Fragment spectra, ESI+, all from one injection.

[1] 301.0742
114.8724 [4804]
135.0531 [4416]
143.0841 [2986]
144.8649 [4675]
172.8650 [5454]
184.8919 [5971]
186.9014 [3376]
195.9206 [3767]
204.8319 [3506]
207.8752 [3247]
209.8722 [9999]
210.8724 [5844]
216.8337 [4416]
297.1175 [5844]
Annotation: Composition C18H15NaOP+; not identified further. Another ion of the same compound would help confirm this. Much of the strong signal is not assigned to this ion. Elutes at 364 s. CE 15.

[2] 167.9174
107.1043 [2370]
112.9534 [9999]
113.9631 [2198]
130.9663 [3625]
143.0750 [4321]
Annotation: Reads as inorganic or metal-containing ion. Estimated probability 0.80. Elutes at 369 s. CE 15.

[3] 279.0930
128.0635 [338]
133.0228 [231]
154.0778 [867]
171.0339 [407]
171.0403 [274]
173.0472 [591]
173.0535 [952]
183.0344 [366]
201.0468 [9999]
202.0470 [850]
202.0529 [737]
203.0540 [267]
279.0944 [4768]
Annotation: [M+H]+ of C18H15OP; best candidate, uncertain: Triphenylphosphine oxide, O=P(c1ccccc1)(c1ccccc1)c1ccccc1. A better scan would help confirm this. Estimated probability 0.70. Elutes at 371 s. CE 15.
Peak assignments: m/z 201.0468 C12H10OP+; m/z 279.0944 C18H16OP+ (precursor)
Structure candidates for C18H15OP [M+H]+, most likely first: Triphenylphosphine oxide, O=P(c1ccccc1)(c1ccccc1)c1ccccc1 0.70; other 0.30

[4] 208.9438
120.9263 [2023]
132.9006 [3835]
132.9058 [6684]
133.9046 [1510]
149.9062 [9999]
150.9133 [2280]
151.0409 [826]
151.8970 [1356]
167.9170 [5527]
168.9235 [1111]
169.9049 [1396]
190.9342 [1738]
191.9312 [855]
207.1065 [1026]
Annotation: Reads as inorganic or metal-containing ion. A better scan would help confirm this. Estimated probability 0.78. Elutes at 376 s. CE 15.

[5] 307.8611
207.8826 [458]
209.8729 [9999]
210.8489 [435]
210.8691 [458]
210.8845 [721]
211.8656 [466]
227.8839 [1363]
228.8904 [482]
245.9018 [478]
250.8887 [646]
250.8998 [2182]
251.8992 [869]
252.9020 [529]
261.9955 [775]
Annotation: Reads as inorganic or metal-containing ion. A better scan would help confirm this. Estimated probability 0.74. Elutes at 377 s. CE 15.

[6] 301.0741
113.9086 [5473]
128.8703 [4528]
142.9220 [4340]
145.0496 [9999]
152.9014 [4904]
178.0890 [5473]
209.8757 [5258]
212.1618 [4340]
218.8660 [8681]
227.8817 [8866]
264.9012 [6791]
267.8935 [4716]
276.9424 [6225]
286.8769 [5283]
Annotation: Composition C18H15NaOP+; not identified further. Another ion of the same compound would help confirm this. Much of the strong signal is not assigned to this ion. Elutes at 379 s. CE 15.

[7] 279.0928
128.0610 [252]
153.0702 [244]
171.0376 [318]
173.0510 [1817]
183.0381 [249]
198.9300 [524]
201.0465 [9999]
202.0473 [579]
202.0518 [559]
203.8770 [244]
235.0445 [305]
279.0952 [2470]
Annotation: [M+H]+ of C18H15OP; best candidate, uncertain: Triphenylphosphine oxide, O=P(c1ccccc1)(c1ccccc1)c1ccccc1. A better scan would help confirm this. Estimated probability 0.54. Elutes at 387 s. CE 15.
Peak assignments: m/z 201.0465 C12H10OP+; m/z 279.0952 C18H16OP+ (precursor)
Structure candidates for C18H15OP [M+H]+, most likely first: Triphenylphosphine oxide, O=P(c1ccccc1)(c1ccccc1)c1ccccc1 0.54; other 0.46

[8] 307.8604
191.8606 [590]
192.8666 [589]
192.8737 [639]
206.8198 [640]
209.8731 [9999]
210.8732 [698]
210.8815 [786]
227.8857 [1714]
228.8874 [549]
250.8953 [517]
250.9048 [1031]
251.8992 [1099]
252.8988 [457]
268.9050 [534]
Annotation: Reads as inorganic or metal-containing ion. Estimated probability 0.80. Elutes at 392 s. CE 15.

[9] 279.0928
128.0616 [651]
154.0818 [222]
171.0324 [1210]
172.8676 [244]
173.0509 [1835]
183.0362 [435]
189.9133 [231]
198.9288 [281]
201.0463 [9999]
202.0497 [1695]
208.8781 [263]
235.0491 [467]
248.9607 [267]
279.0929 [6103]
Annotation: [M+H]+ of C18H15OP; best candidate, uncertain: Triphenylphosphine oxide, O=P(c1ccccc1)(c1ccccc1)c1ccccc1. A better scan would help confirm this. Estimated probability 0.54. Elutes at 402 s. CE 15.
Peak assignments: m/z 201.0463 C12H10OP+; m/z 279.0929 C18H16OP+ (precursor)
Structure candidates for C18H15OP [M+H]+, most likely first: Triphenylphosphine oxide, O=P(c1ccccc1)(c1ccccc1)c1ccccc1 0.54; other 0.46

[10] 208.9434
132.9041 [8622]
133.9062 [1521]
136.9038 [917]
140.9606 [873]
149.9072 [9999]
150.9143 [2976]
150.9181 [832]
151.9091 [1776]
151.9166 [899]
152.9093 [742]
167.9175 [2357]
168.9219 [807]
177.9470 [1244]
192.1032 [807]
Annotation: Reads as inorganic or metal-containing ion. Estimated probability 0.80. Elutes at 407 s. CE 15.

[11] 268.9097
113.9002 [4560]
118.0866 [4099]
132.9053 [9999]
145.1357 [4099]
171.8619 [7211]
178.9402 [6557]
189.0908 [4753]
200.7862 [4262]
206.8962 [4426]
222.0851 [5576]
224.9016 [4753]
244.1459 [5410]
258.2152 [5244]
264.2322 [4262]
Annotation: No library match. Formula: undetermined. Elutes at 410 s. CE 15.

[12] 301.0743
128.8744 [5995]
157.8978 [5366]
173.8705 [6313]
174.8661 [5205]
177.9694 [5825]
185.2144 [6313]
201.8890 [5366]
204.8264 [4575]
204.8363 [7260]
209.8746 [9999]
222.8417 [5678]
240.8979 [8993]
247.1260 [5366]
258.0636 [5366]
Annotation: Composition C18H15NaOP+; not identified further. Another ion of the same compound would help confirm this. Much of the strong signal is not assigned to this ion. Elutes at 411 s. CE 15.

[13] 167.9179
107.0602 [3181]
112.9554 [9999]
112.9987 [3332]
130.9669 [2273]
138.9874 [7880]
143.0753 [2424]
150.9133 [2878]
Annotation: Reads as inorganic or metal-containing ion. A better scan would help confirm this. Estimated probability 0.78. Elutes at 421 s. CE 15.

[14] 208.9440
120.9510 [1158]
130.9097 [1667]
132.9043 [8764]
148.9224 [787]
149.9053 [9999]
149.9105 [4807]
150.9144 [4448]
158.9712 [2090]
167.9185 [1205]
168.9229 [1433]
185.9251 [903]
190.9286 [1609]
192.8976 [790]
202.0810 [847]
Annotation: Reads as inorganic or metal-containing ion. A better scan would help confirm this. Estimated probability 0.78. Elutes at 425 s. CE 15.

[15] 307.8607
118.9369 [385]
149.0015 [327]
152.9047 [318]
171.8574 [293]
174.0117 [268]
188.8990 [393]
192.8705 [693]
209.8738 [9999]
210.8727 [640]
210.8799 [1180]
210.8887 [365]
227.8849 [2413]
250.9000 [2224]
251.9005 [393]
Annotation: Reads as inorganic or metal-containing ion. Estimated probability 0.80. Elutes at 428 s. CE 15.

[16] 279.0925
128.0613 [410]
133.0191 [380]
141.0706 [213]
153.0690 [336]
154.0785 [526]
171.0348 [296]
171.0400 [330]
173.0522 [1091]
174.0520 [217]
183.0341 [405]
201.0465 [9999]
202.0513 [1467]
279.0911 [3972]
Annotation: [M+H]+ of C18H15OP; best candidate, uncertain: Triphenylphosphine oxide, O=P(c1ccccc1)(c1ccccc1)c1ccccc1. Estimated probability 0.69. Elutes at 435 s. CE 15.
Peak assignments: m/z 201.0465 C12H10OP+; m/z 279.0911 C18H16OP+ (precursor)
Structure candidates for C18H15OP [M+H]+, most likely first: Triphenylphosphine oxide, O=P(c1ccccc1)(c1ccccc1)c1ccccc1 0.69; other 0.31

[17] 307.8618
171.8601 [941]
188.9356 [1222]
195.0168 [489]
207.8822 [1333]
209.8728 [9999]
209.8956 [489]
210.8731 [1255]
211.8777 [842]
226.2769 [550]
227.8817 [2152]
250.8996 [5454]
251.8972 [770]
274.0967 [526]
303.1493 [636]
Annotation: Reads as inorganic or metal-containing ion. Estimated probability 0.80. Elutes at 444 s. CE 15.

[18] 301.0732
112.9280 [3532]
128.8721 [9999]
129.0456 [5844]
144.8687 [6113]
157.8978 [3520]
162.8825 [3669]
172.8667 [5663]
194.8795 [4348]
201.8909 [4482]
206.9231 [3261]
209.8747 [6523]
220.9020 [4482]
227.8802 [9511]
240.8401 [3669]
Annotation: Tentative composition C18H15NaOP+. Another ion of the same compound would help confirm this. Much of the strong signal is not assigned to this ion. Elutes at 445 s. CE 15.

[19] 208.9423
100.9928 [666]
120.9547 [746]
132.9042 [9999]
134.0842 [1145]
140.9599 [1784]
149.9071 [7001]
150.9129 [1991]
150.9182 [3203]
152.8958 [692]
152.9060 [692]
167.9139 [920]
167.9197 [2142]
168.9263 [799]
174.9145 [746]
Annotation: Reads as inorganic or metal-containing ion. A better scan would help confirm this. Estimated probability 0.72. Elutes at 457 s. CE 15.

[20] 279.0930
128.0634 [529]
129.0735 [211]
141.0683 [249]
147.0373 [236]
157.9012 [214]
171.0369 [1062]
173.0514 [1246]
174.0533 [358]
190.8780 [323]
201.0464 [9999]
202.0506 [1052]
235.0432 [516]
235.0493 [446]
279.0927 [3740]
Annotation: [M+H]+ of C18H15OP; best candidate, uncertain: Triphenylphosphine oxide, O=P(c1ccccc1)(c1ccccc1)c1ccccc1. A better scan would help confirm this. Estimated probability 0.52. Elutes at 467 s. CE 15.
Peak assignments: m/z 201.0464 C12H10OP+; m/z 279.0927 C18H16OP+ (precursor)
Structure candidates for C18H15OP [M+H]+, most likely first: Triphenylphosphine oxide, O=P(c1ccccc1)(c1ccccc1)c1ccccc1 0.52; other 0.48

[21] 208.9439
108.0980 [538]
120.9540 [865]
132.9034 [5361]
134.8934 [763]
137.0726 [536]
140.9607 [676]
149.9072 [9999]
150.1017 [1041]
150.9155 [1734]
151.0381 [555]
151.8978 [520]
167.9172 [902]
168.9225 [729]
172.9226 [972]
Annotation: Reads as inorganic or metal-containing ion. Estimated probability 0.80. Elutes at 471 s. CE 15.

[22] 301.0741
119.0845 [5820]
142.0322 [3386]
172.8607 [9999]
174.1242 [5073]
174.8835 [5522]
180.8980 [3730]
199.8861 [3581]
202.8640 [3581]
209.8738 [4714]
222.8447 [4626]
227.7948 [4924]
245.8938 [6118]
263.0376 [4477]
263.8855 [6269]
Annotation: Composition C18H15NaOP+; not identified further. Another ion of the same compound would help confirm this. Much of the strong signal is not assigned to this ion. Elutes at 472 s. CE 15.

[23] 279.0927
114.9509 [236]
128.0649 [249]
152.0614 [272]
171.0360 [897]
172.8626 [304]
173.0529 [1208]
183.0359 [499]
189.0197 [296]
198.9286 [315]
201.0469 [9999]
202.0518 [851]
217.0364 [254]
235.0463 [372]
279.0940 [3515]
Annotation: [M+H]+ of C18H15OP, probably Triphenylphosphine oxide, O=P(c1ccccc1)(c1ccccc1)c1ccccc1. Estimated probability 0.72. Elutes at 483 s. CE 15.
Peak assignments: m/z 201.0469 C12H10OP+ from *P(=O)(c1ccccc1)c1ccccc1; m/z 279.0940 C18H16OP+ (precursor)
Structure candidates for C18H15OP [M+H]+, most likely first: Triphenylphosphine oxide, O=P(c1ccccc1)(c1ccccc1)c1ccccc1 0.72; other 0.28

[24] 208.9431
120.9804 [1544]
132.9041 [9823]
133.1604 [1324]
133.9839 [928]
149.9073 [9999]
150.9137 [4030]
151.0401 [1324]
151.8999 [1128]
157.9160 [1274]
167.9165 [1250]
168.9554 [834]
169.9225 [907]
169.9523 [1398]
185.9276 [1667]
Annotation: Reads as inorganic or metal-containing ion. A better scan would help confirm this. Estimated probability 0.78. Elutes at 503 s. CE 15.

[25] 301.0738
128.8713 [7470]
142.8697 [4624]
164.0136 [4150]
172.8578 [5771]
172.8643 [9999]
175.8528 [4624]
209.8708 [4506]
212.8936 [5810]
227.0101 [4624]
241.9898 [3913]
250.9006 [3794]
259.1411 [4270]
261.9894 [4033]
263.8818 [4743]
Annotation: Tentative composition C18H15NaOP+. Another ion of the same compound would help confirm this. Much of the strong signal is not assigned to this ion. Elutes at 508 s. CE 15.

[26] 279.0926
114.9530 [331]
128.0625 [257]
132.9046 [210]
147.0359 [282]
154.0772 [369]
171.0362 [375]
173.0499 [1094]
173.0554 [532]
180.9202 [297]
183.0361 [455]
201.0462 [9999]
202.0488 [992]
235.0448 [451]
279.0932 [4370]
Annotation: [M+H]+ of C18H15OP; best candidate, uncertain: Triphenylphosphine oxide, O=P(c1ccccc1)(c1ccccc1)c1ccccc1. A better scan would help confirm this. Estimated probability 0.54. Elutes at 515 s. CE 15.
Peak assignments: m/z 201.0462 C12H10OP+; m/z 279.0932 C18H16OP+ (precursor)
Structure candidates for C18H15OP [M+H]+, most likely first: Triphenylphosphine oxide, O=P(c1ccccc1)(c1ccccc1)c1ccccc1 0.54; 2-diphenylphosphanylphenol, Oc1ccccc1P(c1ccccc1)c1ccccc1 0.03; 4-diphenylphosphanylphenol, Oc1ccc(P(c2ccccc2)c2ccccc2)cc1 0.03; other 0.40

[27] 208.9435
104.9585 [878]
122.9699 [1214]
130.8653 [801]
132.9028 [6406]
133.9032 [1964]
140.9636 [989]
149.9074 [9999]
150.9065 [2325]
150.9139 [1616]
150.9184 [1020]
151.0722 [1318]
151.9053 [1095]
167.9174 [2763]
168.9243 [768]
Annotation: Reads as inorganic or metal-containing ion. Estimated probability 0.80. Elutes at 520 s. CE 15.

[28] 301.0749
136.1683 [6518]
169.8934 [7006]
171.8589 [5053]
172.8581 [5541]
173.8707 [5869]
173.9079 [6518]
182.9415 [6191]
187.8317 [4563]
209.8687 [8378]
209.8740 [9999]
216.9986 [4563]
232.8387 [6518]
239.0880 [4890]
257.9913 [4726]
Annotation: Composition C18H15NaOP+; not identified further. Another ion of the same compound would help confirm this. Much of the strong signal is not assigned to this ion. Elutes at 524 s. CE 15.

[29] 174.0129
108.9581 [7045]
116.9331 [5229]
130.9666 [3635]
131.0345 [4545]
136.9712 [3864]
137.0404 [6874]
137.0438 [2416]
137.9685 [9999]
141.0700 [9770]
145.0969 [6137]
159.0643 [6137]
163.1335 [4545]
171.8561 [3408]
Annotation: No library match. Formula: undetermined. Elutes at 526 s. CE 15.

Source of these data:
Mass spectrometer: Waters SYNAPT G2-S
